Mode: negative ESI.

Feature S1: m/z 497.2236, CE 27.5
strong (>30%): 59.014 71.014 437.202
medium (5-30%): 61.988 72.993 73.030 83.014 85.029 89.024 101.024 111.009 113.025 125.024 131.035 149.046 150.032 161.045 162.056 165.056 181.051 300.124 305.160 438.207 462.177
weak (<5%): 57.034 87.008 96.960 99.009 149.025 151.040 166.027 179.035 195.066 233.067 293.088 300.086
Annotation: C21H37O13-; most likely C19H34O11 as [M+CH3COO]-. No structure assigned. (p = 0.74).
Peaks: 59.014: C2H3O2-; 71.014: C3H3O2-; 72.993: C2HO3-; 73.030: C3H5O2-; 83.014: C4H3O2-; 85.029: C4H5O2-; 89.024: C3H5O3-; 101.024: C4H5O3-; 111.009: C5H3O3-; 113.025: C5H5O3-; 125.024: C6H5O3-; 131.035: C5H7O4-; 149.046: C5H9O5-; 150.032: C8H6O3-•; 161.045: C6H9O5-; 165.056: C9H9O3-; 181.051: C9H9O4-; 293.088: C11H17O9-; 305.160: C14H25O7- (C7H12O6 lost); 437.202: C19H33O11- (C2H4O2 lost)

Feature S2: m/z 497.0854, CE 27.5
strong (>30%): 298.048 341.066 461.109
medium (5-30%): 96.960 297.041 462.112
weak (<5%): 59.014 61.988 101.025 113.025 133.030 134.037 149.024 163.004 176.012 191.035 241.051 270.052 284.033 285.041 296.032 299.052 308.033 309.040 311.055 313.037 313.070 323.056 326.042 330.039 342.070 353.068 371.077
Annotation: [M+Cl]- of C22H22O11; probably Scoparin, COc1cc(-c2cc(=O)c3c(O)cc(O)c(C4OC(CO)C(O)C(O)C4O)c3o2)ccc1O or a near isomer. (p = 0.82).
Possible structures for C22H22O11 [M+Cl]- (probability): Isoscoparin, COc1cc(-c2cc(=O)c3c(O)c(C4OC(CO)C(O)C(O)C4O)c(O)cc3o2)ccc1O 29%; Scoparin, COc1cc(-c2cc(=O)c3c(O)cc(O)c(C4OC(CO)C(O)C(O)C4O)c3o2)ccc1O 22%; Swertiajaponin, COc1cc2oc(-c3ccc(O)c(O)c3)cc(=O)c2c(O)c1C1OC(CO)C(O)C(O)C1O 10%; Dalpanitin, COc1cc(-c2coc3c(C4OC(CO)C(O)C(O)C4O)c(O)cc(O)c3c2=O)ccc1O 3%; not listed 36%
Peaks: 297.041: C16H9O6-; 298.048: C16H10O6-•; 461.109: C22H21O11- (HCl lost)

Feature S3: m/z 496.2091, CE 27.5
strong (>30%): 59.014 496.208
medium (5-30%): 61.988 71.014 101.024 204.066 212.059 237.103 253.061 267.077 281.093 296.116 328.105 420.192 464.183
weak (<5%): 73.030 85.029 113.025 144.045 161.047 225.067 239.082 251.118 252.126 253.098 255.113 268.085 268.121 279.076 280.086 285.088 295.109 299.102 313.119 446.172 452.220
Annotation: Ion formula probably C26H30N3O7-. (p = 0.56).
Peaks: 59.014: C2H3O2-; 71.014: C3H3O2-; 73.030: C3H5O2-; 85.029: C4H5O2-; 101.024: C4H5O3-; 113.025: C5H5O3-; 144.045: C9H6NO-; 161.047: C6H9O5-; 204.066: C11H10NO3-; 212.059: C12H8N2O2-•; 225.067: C13H9N2O2-; 237.103: C15H13N2O-; 239.082: C14H11N2O2-; 252.126: C16H16N2O-•; 253.061: C14H9N2O3-; 253.098: C15H13N2O2-; 267.077: C15H11N2O3-; 268.085: C15H12N2O3-•; 281.093: C16H13N2O3-; 285.088: C15H13N2O4-; 295.109: C17H15N2O3-; 296.116: C17H16N2O3-•; 299.102: C13H17NO7-•; 313.119: C17H17N2O4- (C9H13NO3 lost); 420.192: C24H26N3O4- (C2H4O3 lost); 446.172: C25H24N3O5- (CH6O2 lost); 452.220: C25H30N3O5- (CO2 lost); 464.183: C25H26N3O6- (CH4O lost); 496.208: precursor

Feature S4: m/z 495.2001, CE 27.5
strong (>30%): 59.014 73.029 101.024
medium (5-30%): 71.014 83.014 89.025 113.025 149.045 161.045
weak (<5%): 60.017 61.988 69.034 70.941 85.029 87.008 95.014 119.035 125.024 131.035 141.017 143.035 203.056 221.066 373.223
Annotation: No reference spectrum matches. Ranked ion formulas (unconfirmed): C21H36O11P- (95% of fragment height). If right, neutral C21H37O11P, [M-H]-. Under C21H36O11P-: main product ions: 221.066 C8H13O7-, 161.045 C6H9O5-, 149.045 C5H9O5-, 143.035 C6H7O4-, 131.035 C5H7O4-, 119.035 C4H7O4-, 113.025 C5H5O3-, 101.024 C4H5O3-, 89.025 C3H5O3-, 83.014 C4H3O2-, 73.029 C3H5O2-, 71.014 C3H3O2-, 59.014 C2H3O2-.

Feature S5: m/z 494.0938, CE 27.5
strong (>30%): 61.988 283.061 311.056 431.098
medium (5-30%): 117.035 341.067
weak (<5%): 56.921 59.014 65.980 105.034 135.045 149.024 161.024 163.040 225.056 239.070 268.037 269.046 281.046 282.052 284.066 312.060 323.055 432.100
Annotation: Ion formula probably C21H20NO13-. (p = 0.69).
Peaks: 117.035: C8H5O-; 283.061: C16H11O5-; 311.056: C17H11O6- (C4H9NO7 lost); 341.067: C18H13O7- (C3H7NO6 lost)

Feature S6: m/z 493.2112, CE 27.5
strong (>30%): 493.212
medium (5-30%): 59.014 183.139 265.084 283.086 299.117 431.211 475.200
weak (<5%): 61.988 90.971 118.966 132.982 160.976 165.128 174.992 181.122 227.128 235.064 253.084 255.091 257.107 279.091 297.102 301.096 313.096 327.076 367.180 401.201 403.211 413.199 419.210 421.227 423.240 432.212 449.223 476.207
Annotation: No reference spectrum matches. No formula scored well. Neutral losses: H2O to 475.200, CO2 to 449.223, C2H2O3 to 419.210. Fragments with one fitting formula: 59.014 C2H3O2-.

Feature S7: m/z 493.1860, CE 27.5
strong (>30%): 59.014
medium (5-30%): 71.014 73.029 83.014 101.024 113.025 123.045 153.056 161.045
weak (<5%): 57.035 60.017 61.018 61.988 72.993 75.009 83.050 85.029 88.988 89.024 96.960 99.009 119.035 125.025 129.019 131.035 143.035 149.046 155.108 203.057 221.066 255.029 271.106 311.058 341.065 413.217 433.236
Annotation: Ion formula probably C22H34ClO10-. (p = 0.66).
Possible structures for C22H34O10 [M+Cl]- (probability): CC1=CC(=O)CC(C)(C)C1CCC(C)OC1OC(COC(=O)CC(=O)O)C(O)C(O)C1O 18%; not listed 82%
Peaks: 59.014: C2H3O2-; 71.014: C3H3O2-; 73.029: C3H5O2-; 83.014: C4H3O2-; 101.024: C4H5O3-; 113.025: C5H5O3-; 123.045: C7H7O2-; 153.056: C8H9O3-; 161.045: C6H9O5-

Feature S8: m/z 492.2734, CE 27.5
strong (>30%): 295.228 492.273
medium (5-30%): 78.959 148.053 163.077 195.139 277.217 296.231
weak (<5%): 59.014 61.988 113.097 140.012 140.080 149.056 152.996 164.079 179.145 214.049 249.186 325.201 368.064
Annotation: Tentatively the lipid LPE 18:2;O (C23H44NO8P, [M-H]-). (p = 0.89).
Peaks: 59.014: C2H3O2-; 78.959: O3P-; 163.077: C10H11O2-; 195.139: C12H19O2-; 277.217: C18H29O2-; 295.228: C18H31O3- (C5H12NO5P lost); 492.273: precursor

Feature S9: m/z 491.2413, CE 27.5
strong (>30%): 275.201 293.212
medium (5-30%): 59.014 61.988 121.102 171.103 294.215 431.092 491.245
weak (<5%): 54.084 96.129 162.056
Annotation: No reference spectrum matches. No formula scored well. Fragments with one fitting formula: 171.103 C9H15O3-, 121.102 C9H13-, 59.014 C2H3O2-.

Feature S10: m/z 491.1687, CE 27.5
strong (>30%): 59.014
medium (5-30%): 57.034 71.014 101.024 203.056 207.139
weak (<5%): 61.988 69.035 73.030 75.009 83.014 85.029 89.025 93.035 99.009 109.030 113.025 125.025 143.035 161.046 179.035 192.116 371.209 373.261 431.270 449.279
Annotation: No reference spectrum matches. Ranked ion formulas (unconfirmed): C21H32O11P- (91% of fragment height). If right, neutral C21H33O11P, [M-H]-. Under C21H32O11P-: fragments: 207.139 C13H19O2-, 203.056 C8H11O6-, 113.025 C5H5O3-, 101.024 C4H5O3-, 85.029 C4H5O2-, 71.014 C3H3O2-, 59.014 C2H3O2-, 57.034 C3H5O-.

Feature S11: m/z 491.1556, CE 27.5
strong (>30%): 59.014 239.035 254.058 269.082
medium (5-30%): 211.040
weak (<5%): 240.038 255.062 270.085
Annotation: C24H27O11-; most likely C22H24O9 as [M+CH3COO]-. No structure assigned. (p = 0.80).
Peaks: 59.014: C2H3O2-; 211.040: C13H7O3-; 254.058: C15H10O4-•; 269.082: C16H13O4-

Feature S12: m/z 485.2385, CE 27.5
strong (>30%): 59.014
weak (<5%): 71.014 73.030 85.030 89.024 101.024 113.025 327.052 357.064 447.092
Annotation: Ion formula probably C24H37O10-. (p = 0.57).
Peaks: 59.014: C2H3O2-

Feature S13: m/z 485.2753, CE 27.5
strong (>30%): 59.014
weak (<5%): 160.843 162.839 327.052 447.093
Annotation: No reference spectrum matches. Ranked ion formulas (unconfirmed): C25H41O9- (65% of fragment height). If right, neutral C25H42O9, [M-H]-. Fragments with one fitting formula: 59.014 C2H3O2-.

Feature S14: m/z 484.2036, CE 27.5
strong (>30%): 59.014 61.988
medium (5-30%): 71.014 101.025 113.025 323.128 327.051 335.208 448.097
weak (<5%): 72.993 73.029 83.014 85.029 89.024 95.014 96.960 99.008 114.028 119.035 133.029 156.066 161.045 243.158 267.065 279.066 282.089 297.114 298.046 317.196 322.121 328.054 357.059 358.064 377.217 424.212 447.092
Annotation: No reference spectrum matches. No formula scored well. Fragments with one fitting formula: 113.025 C5H5O3-, 101.025 C4H5O3-, 71.014 C3H3O2-, 59.014 C2H3O2-.

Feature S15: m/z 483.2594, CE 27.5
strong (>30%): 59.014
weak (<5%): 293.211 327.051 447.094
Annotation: Ion formula probably C25H39O9-. (p = 0.53).
Peaks: 59.014: C2H3O2-

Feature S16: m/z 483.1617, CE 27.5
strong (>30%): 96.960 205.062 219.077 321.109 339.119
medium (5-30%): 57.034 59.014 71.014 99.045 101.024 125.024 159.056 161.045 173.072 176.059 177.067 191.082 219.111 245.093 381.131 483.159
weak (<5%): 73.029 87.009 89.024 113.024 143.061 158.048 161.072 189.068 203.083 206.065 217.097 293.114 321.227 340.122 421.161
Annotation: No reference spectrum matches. No formula scored well. Neutral losses: C6H10O5 to 321.109, C12H20O10 to 159.056. Fragments with one fitting formula: 125.024 C6H5O3-, 101.024 C4H5O3-, 99.045 C5H7O2-, 71.014 C3H3O2-, 59.014 C2H3O2-, 57.034 C3H5O-.

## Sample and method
Organism listed for the study: Erythrina variegata
MS platform: Q Exactive
Dataset: Reference metabolome of Erythrina variegata, several tissues, redundant spectra removed
